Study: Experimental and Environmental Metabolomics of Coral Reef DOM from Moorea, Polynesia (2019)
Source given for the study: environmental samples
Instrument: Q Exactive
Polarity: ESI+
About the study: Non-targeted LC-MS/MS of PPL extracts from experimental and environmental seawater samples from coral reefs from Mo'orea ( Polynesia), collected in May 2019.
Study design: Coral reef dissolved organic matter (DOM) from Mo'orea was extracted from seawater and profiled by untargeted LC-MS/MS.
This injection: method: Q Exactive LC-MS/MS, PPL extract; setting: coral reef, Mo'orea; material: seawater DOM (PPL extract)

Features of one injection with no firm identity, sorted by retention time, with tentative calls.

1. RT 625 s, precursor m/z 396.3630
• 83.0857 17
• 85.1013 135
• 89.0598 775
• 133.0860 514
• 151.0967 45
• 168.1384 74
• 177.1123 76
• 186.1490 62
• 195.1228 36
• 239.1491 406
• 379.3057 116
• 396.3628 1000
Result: Small ions: 168.1384 C10H18NO+, 151.0967 C6H15O4+, 89.0598 C4H9O2+, 85.1013 C6H13+. Often a marker: 89.0598 (polyethylene glycol unit); isomers are possible.

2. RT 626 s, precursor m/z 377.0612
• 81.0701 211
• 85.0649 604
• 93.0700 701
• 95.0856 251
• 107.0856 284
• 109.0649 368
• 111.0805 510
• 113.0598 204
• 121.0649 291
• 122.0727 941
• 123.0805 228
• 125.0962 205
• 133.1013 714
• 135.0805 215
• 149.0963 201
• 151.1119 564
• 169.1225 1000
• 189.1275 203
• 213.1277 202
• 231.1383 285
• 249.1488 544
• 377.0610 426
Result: Small ions: 169.1225 C10H17O2+, 151.1119 C10H15O+, 125.0962 C8H13O+, 121.0649 C8H9O+, 113.0598 C6H9O2+, 111.0805 C7H11O+, 109.0649 C7H9O+, 107.0856 C8H11+, 95.0856 C7H11+, 93.0700 C7H9+, 85.0649 C5H9O+, 81.0701 C6H9+. Candidate ion formulas, none certain: C16H18BrN4O2+ (90% of fragment height).

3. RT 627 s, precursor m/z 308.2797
• 83.0857 23
• 85.1013 251 [C6H13+]
• 89.0597 1000
• 107.0703 56 [C4H11O3+]
• 133.0859 341
• 151.0965 727 [C6H15O4+]
• 229.2163 29
• 291.2530 249 [C16H35O4+]
Result: Tentatively 2-[2-(2-decoxyethoxy)ethoxy]ethanol, CCCCCCCCCCOCCOCCOCCO or a related isomer (C16H34O4, [M+NH4]+). Likely class: Organooxygen compounds. Confidence 0.56.
Possible structures for C16H34O4 [M+NH4]+ (probability): 2-[2-(2-decoxyethoxy)ethoxy]ethanol, CCCCCCCCCCOCCOCCOCCO, p=56%; 2-[2-[2-(8-methylnonoxy)ethoxy]ethoxy]ethanol, CC(C)CCCCCCCOCCOCCOCCO, p=11%; none of these, p=33%

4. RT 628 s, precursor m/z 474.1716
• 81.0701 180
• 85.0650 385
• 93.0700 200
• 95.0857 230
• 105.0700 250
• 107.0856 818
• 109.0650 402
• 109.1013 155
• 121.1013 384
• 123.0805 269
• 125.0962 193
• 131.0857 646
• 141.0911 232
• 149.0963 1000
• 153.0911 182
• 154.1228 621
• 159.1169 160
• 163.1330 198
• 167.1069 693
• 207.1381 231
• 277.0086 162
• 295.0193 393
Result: Small ions: 167.1069 C10H15O2+, 163.1330 C8H19O3+, 159.1169 C12H15+, 154.1228 C9H16NO+, 153.0911 C9H13O2+, 141.0911 C8H13O2+, 131.0857 C10H11+, 125.0962 C8H13O+, 109.1013 C8H13+, 109.0650 C7H9O+, 107.0856 C8H11+, 105.0700 C8H9+, 95.0857 C7H11+, 93.0700 C7H9+, 85.0650 C5H9O+, 81.0701 C6H9+. Candidate ion formulas, none certain: C19H28N3O11+ (91% of fragment height).

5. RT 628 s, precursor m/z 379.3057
• 81.0701 382 [C6H9+]
• 85.0650 522 [C5H9O+]
• 89.0598 1000 [C4H9O2+]
• 93.0700 346 [C7H9+]
• 95.0856 419 [C7H11+]
• 99.0442 557 [C5H7O2+]
• 105.0700 663 [C8H9+]
• 107.0856 423 [C8H11+]
• 109.0649 398 [C7H9O+]
• 109.1013 288 [C8H13+]
• 111.0806 312 [C7H11O+]
• 119.0857 344 [C9H11+]
• 121.1013 419
• 123.0806 383
• 125.0962 336 [C8H13O+]
• 133.0861 415
• 133.1013 405
• 145.1014 308 [C11H13+]
• 157.1014 479 [C12H13+]
• 163.1118 331 [C11H15O+]
• 175.1118 429 [C12H15O+]
• 233.1540 308
Result: Ion C20H43O6+, likely [M+H]+ of C20H42O6; structure open. This scan alone may not settle the call. Confidence 0.90.

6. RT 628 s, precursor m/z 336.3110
• 81.0701 525 [C6H9+]
• 83.0858 292 [C6H11+]
• 85.1014 240 [C6H13+]
• 89.0599 1000
• 90.0632 226
• 95.0856 610 [C7H11+]
• 107.0856 221 [C8H11+]
• 109.1013 440 [C8H13+]
• 119.0856 198 [C9H11+]
• 121.1013 222
• 123.1169 260 [C9H15+]
• 133.0861 296
• 133.1012 251
• 147.1170 212 [C11H15+]
• 151.0969 205 [C6H15O4+]
• 213.1850 616
• 245.2267 509
• 261.1853 288
• 263.2372 542
• 280.2641 458
• 301.2167 271
• 319.2267 308
Result: Ion C18H42NO4+, likely [M+NH4]+ of C18H38O4; structure open. Confidence 0.76.

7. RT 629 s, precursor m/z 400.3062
• 81.0701 38
• 85.0650 30
• 85.1013 116 [C6H13+]
• 93.0700 28
• 95.0856 57 [C7H11+]
• 107.0856 33
• 109.1013 65 [C8H13+]
• 117.0548 23
• 119.0856 24
• 121.0649 26
• 121.1013 32
• 137.1327 26
• 155.1068 43 [C9H15O2+]
• 155.1432 27
• 161.1325 25
• 165.0914 34
• 172.1333 54 [C9H18NO2+]
• 173.1176 44 [C9H17O3+]
• 229.1801 1000 [C13H25O3+]
• 311.2946 160 [C20H39O2+]
• 382.3478 56
• 400.3051 39 [C22H42NO5+ precursor]
Result: Best ion formula, uncertain: C22H42NO5+. Confidence 0.84.

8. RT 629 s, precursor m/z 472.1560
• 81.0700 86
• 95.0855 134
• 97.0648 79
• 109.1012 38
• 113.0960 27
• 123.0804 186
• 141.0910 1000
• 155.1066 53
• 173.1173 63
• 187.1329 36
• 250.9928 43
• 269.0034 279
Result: Small ions: 173.1173 C9H17O3+, 155.1066 C9H15O2+, 141.0910 C8H13O2+, 97.0648 C6H9O+, 95.0855 C7H11+, 81.0700 C6H9+. Candidate ion formulas, none certain: C19H26N3O11+ (94% of fragment height); C28H23FNO5+ (94% of fragment height).
